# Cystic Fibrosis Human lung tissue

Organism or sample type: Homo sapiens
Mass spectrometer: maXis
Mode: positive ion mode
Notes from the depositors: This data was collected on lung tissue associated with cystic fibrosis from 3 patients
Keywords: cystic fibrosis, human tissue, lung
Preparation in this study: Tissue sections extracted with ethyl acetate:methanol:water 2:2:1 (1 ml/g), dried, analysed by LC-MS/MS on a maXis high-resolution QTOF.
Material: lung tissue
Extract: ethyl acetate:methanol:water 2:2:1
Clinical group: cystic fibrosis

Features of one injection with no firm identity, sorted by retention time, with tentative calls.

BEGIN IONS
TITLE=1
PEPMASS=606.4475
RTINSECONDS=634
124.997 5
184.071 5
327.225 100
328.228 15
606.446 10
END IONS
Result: Best ion formula, uncertain: C32H65NO7P+. Estimated probability 0.61.

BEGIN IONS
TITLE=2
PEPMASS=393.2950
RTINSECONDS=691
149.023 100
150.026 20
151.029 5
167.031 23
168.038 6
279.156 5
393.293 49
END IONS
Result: Likely formula C22H42O4 ([M+Na]+, ion C22H42NaO4+).

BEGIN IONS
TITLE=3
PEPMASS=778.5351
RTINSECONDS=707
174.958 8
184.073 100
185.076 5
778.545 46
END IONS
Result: Likely formula C44H76NO8P ([M+H]+, ion C44H77NO8P+). Class: Glycerophospholipids. Estimated probability 0.90.

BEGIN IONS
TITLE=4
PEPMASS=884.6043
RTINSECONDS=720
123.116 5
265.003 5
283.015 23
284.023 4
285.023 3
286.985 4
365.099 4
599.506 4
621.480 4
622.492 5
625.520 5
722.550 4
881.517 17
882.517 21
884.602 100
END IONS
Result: Mass differences fit C6H10O5 to 722.550. Best ion formula, uncertain: C46H87NNaO13+. A better scan would help confirm this.

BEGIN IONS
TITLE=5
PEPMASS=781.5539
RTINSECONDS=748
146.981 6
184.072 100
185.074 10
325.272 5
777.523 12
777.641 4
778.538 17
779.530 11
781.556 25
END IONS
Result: Likely the lipid PC 36:5 (C44H78NO8P, [M+H]+). The selected precursor is its M+1 isotope peak. Estimated probability 0.75.

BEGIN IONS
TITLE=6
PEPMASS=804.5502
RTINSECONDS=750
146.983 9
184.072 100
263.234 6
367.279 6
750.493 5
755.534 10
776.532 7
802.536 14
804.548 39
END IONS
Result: A weak lead: PC 38:7, C46H78NO8P, [M+H]+. A better scan would help confirm this. Estimated probability 0.69.

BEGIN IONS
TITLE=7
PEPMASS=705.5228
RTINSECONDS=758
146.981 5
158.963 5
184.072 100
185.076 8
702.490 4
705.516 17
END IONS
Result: Likely the lipid PC 30:1 (C38H74NO8P, [M+H]+). The selected precursor is its M+1 isotope peak. Estimated probability 0.80.

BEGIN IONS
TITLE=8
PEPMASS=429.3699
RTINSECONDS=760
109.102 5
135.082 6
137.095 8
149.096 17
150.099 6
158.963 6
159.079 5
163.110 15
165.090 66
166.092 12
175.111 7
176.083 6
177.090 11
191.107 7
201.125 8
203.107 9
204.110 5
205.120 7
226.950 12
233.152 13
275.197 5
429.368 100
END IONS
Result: Best ion formula, uncertain: C29H49O2+. Estimated probability 0.73.

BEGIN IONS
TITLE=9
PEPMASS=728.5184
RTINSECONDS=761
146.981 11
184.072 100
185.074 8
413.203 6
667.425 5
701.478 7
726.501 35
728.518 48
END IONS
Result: Likely formula C40H74NO8P ([M+H]+, ion C40H75NO8P+). Class: Glycerophospholipids. Estimated probability 0.88.

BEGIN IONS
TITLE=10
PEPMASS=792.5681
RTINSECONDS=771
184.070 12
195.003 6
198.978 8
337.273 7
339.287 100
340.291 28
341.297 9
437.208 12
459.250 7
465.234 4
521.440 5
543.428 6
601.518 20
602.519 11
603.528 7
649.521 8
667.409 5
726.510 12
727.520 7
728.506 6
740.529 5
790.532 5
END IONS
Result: Likely formula C42H79O10P ([M+NH4]+, ion C42H83NO10P+). Class: Glycerophospholipids. Estimated probability 0.88.

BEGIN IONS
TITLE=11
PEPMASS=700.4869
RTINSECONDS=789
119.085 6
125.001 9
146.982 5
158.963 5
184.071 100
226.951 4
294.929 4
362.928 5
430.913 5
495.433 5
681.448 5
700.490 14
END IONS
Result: Likely formula C38H70NO8P ([M+H]+, ion C38H71NO8P+). A better scan would help confirm this. Estimated probability 0.81.

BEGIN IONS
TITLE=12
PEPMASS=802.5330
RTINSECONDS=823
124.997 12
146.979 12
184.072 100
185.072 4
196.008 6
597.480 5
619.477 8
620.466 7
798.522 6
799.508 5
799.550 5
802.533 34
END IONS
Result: Likely the lipid PC 38:8 (C46H76NO8P, [M+H]+). A better scan would help confirm this. Estimated probability 0.74.

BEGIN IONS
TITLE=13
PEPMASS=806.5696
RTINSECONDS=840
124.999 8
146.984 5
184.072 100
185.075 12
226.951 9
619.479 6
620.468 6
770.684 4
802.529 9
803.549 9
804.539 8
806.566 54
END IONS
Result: Likely formula C46H80NO8P ([M+H]+, ion C46H81NO8P+). Class: Glycerophospholipids. Estimated probability 0.89.

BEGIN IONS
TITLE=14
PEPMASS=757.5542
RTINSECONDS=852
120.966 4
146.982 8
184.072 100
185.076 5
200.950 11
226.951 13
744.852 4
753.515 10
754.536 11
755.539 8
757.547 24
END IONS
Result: A weak lead: PC 34:3, C42H78NO8P, [M+H]+. The selected precursor is its M+1 isotope peak. Estimated probability 0.53.

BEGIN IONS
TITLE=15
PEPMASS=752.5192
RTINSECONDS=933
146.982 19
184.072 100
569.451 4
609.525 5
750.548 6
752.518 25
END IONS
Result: Likely formula C42H74NO8P ([M+H]+, ion C42H75NO8P+). Class: Glycerophospholipids. A better scan would help confirm this. Estimated probability 0.77.

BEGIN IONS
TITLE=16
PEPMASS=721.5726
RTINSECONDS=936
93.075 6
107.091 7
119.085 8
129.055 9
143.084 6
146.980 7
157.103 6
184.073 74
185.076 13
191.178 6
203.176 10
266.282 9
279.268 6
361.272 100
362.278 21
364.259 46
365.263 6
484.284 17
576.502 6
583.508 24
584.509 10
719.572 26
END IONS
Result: Small ions: 119.085 C9H11+.

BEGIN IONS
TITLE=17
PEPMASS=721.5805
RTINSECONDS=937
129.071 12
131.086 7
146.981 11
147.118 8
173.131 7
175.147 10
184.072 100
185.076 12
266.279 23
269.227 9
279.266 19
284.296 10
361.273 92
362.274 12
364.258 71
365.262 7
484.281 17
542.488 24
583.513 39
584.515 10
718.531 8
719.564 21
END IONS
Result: Small ions: 147.118 C11H15+, 131.086 C10H11+.

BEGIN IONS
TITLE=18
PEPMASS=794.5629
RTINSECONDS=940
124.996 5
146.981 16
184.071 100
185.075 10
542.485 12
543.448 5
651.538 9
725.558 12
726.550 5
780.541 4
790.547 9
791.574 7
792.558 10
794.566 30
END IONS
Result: Best ion formula, uncertain: C45H81NO8P+.

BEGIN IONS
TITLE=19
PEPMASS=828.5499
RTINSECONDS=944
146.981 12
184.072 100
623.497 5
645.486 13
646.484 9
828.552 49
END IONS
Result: Best ion formula, uncertain: C46H80NNaO8P+. Class: Glycerophospholipids. Estimated probability 0.89.

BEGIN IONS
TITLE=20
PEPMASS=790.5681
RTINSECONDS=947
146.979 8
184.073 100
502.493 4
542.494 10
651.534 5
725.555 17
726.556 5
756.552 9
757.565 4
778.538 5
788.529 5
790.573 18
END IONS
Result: Likely the lipid PC O-38:7 (C46H80NO7P, [M+H]+). A better scan would help confirm this. Estimated probability 0.71.

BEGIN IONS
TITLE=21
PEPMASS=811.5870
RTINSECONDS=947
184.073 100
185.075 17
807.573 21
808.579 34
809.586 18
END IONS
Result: Best ion formula, uncertain: C45H84N2O8P+. Another ion of the same compound would help confirm this. Estimated probability 0.60.

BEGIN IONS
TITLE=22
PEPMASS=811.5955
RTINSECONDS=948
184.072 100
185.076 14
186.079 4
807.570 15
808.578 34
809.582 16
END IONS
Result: A weak lead: PC 38:4, C46H84NO8P, [M+H]+. The selected precursor is its M+1 isotope peak. Estimated probability 0.67.
